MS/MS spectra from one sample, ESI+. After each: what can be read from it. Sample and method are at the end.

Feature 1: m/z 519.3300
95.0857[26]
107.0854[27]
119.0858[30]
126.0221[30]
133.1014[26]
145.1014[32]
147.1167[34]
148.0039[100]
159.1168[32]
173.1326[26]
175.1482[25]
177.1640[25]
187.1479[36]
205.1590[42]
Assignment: Tentative composition C30H47O7+. Estimated probability 0.61. Retention 3.4 min.
Annotated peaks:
205.1590 = C14H21O+
187.1479 = C14H19+
177.1640 = C13H21+
175.1482 = C13H19+
173.1326 = C13H17+
159.1168 = C12H15+
147.1167 = C11H15+
145.1014 = C11H13+
133.1014 = C10H13+
119.0858 = C9H11+
107.0854 = C8H11+
95.0857 = C7H11+

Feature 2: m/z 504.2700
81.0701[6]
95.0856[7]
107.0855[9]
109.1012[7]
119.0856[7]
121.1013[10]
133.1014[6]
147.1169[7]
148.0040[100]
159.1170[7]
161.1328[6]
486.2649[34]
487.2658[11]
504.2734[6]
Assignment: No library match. Candidate ion formulas, none certain: C24H43NO8P+ 0.10. Fragments with one fitting formula: 161.1328 C12H17+, 159.1170 C12H15+, 147.1169 C11H15+, 133.1014 C10H13+, 121.1013 C9H13+, 119.0856 C9H11+, 109.1012 C8H13+, 107.0855 C8H11+, 95.0856 C7H11+, 81.0701 C6H9+. Retention 3.5 min.

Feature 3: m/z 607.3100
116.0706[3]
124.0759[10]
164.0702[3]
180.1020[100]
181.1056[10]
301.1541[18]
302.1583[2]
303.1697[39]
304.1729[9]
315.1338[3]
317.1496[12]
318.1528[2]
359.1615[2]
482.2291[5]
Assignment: Likely formula C33H42N4O7 ([M+H]+, ion C33H43N4O7+). Likely class: Tetrapyrroles and derivatives. Estimated probability 0.89. Retention 3.5 min.
Annotated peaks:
482.2291 = C26H32N3O6+
317.1496 = C17H21N2O4+
303.1697 = C17H23N2O3+
301.1541 = C17H21N2O3+
180.1020 = C10H14NO2+
124.0759 = C7H10NO+

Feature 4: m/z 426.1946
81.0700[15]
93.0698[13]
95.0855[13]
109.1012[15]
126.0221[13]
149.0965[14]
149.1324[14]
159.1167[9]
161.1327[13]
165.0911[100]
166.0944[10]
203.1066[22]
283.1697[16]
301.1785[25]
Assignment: Tentative composition C21H32NO6S+. Estimated probability 0.65. Retention 3.4 min.
Annotated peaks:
301.1785 = C19H25O3+
283.1697 = C19H23O2+
203.1066 = C13H15O2+
165.0911 = C10H13O2+
161.1327 = C12H17+
159.1167 = C12H15+
149.1324 = C11H17+
149.0965 = C10H13O+
126.0221 = C2H8NO3S+
109.1012 = C8H13+
95.0855 = C7H11+
93.0698 = C7H9+
81.0700 = C6H9+

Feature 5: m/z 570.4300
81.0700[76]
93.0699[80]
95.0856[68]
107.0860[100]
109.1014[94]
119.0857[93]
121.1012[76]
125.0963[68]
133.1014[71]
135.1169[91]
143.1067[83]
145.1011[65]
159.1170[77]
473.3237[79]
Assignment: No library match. Candidate ion formulas, none certain: C39H56NO2+ 0.42. Fragments with one fitting formula: 159.1170 C12H15+, 145.1011 C11H13+, 135.1169 C10H15+, 133.1014 C10H13+, 121.1012 C9H13+, 119.0857 C9H11+, 109.1014 C8H13+, 107.0860 C8H11+, 95.0856 C7H11+, 93.0699 C7H9+, 81.0700 C6H9+. Retention 3.4 min.

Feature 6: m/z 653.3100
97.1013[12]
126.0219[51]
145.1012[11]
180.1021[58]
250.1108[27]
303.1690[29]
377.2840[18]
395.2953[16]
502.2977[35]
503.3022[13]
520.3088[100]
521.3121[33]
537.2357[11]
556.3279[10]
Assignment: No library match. No confident formula. Fragments with one fitting formula: 145.1012 C11H13+, 97.1013 C7H13+. Retention 3.5 min.

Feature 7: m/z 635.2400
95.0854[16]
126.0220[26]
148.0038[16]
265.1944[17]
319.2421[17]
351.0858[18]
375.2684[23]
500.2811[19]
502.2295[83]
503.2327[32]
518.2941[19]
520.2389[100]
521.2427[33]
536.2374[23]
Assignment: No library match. No confident formula. Fragments with one fitting formula: 95.0854 C7H11+. Retention 3.5 min.

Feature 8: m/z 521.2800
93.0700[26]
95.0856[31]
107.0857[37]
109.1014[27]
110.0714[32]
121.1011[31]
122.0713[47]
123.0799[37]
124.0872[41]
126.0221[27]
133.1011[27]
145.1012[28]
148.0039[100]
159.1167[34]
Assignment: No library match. No confident formula. Fragments with one fitting formula: 159.1167 C12H15+, 145.1012 C11H13+, 133.1011 C10H13+, 121.1011 C9H13+, 109.1014 C8H13+, 107.0857 C8H11+, 95.0856 C7H11+, 93.0700 C7H9+. Retention 3.5 min.

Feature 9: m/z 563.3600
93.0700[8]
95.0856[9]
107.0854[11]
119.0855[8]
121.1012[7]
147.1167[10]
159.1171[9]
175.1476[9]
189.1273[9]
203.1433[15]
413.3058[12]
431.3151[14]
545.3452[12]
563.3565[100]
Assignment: Tentative composition C32H51O8+. This scan alone may not settle the call. Estimated probability 0.55. Retention 3.5 min.
Annotated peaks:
563.3565 = C32H51O8+ precursor
545.3452 = C32H49O7+ (loss of H2O)
431.3151 = C27H43O4+
413.3058 = C27H41O3+
203.1433 = C14H19O+
189.1273 = C13H17O+
175.1476 = C13H19+
159.1171 = C12H15+
147.1167 = C11H15+
121.1012 = C9H13+
119.0855 = C9H11+
107.0854 = C8H11+
95.0856 = C7H11+
93.0700 = C7H9+

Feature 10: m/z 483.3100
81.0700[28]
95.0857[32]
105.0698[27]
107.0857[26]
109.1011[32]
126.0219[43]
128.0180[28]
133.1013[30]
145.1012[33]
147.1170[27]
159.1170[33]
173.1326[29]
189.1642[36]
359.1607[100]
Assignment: Tentative composition C30H43O5+. This ion alone may not settle the call. Estimated probability 0.87. Retention 3.4 min.
Annotated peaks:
189.1642 = C14H21+
173.1326 = C13H17+
159.1170 = C12H15+
147.1170 = C11H15+
145.1012 = C11H13+
133.1013 = C10H13+
109.1011 = C8H13+
107.0857 = C8H11+
105.0698 = C8H9+
95.0857 = C7H11+
81.0700 = C6H9+

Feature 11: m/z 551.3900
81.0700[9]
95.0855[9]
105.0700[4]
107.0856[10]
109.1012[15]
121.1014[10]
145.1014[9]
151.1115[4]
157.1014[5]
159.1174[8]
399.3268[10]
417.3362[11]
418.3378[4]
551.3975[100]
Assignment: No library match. No confident formula. Fragments with one fitting formula: 159.1174 C12H15+, 157.1014 C12H13+, 145.1014 C11H13+, 121.1014 C9H13+, 109.1012 C8H13+, 107.0856 C8H11+, 105.0700 C8H9+, 95.0855 C7H11+, 81.0700 C6H9+. Retention 3.5 min.

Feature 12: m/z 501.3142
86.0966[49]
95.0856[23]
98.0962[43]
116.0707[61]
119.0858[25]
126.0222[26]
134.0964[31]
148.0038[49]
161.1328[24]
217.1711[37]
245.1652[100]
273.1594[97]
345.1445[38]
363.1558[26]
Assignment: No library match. Candidate ion formulas, none certain: C29H45N2O3S+ 0.11. Fragments with one fitting formula: 161.1328 C12H17+, 134.0964 C9H12N+, 119.0858 C9H11+, 116.0707 C5H10NO2+, 98.0962 C6H12N+, 95.0856 C7H11+, 86.0966 C5H12N+. Often a marker: 86.0966 (leucine or isoleucine immonium); isomers are possible. Retention 3.4 min.

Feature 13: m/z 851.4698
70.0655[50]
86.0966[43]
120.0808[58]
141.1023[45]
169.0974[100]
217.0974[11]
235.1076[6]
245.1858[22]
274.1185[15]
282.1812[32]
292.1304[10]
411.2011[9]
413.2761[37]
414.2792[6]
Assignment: Likely formula C43H62N8O10 ([M+H]+, ion C43H63N8O10+). Estimated probability 0.87. Retention 3.4 min.
Annotated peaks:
282.1812 = C14H24N3O3+
274.1185 = C14H16N3O3+
245.1858 = C12H25N2O3+
235.1076 = C12H15N2O3+
217.0974 = C12H13N2O2+
169.0974 = C8H13N2O2+
141.1023 = C7H13N2O+
120.0808 = C8H10N+
86.0966 = C5H12N+
70.0655 = C4H8N+
Candidates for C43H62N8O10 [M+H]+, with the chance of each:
CC(C)CC(NC(=O)C(CC(C)C)NC(=O)C(C)NC(=O)C1CCCN1C(=O)C(Cc1ccccc1)NC(=O)CNC(=O)C(CO)NC(=O)C(N)Cc1ccccc1)C(=O)O (in silico) (10%)
other (90%)

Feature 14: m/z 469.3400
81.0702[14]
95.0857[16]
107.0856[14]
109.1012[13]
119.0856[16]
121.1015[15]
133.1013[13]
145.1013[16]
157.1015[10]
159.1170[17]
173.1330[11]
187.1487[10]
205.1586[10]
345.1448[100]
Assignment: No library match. No confident formula. Fragments with one fitting formula: 173.1330 C13H17+, 159.1170 C12H15+, 157.1015 C12H13+, 145.1013 C11H13+, 133.1013 C10H13+, 121.1015 C9H13+, 119.0856 C9H11+, 109.1012 C8H13+, 107.0856 C8H11+, 95.0857 C7H11+, 81.0702 C6H9+. Retention 3.5 min.

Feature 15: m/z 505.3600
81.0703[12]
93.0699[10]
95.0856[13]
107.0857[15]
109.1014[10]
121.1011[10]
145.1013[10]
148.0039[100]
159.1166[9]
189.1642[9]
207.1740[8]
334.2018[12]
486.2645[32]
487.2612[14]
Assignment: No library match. No confident formula. Fragments with one fitting formula: 159.1166 C12H15+, 145.1013 C11H13+, 121.1011 C9H13+, 109.1014 C8H13+, 107.0857 C8H11+, 95.0856 C7H11+, 93.0699 C7H9+, 81.0703 C6H9+. Retention 3.5 min.

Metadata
Organism: Mus musculus
Instrument: Q Exactive
Preparation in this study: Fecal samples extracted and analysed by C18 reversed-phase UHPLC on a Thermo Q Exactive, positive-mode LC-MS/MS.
Strain: C57BL/6N
Material: feces
Latitude and longitude as deposited: 42.06 N, 87.67 W
Treatment: control (no sleep disruption)
Method: C18 RP UHPLC, Q Exactive, positive mode
Medium: high-fat diet
Time: day 4 of sleep disruption
Project: ONR MouseStudy
MassIVE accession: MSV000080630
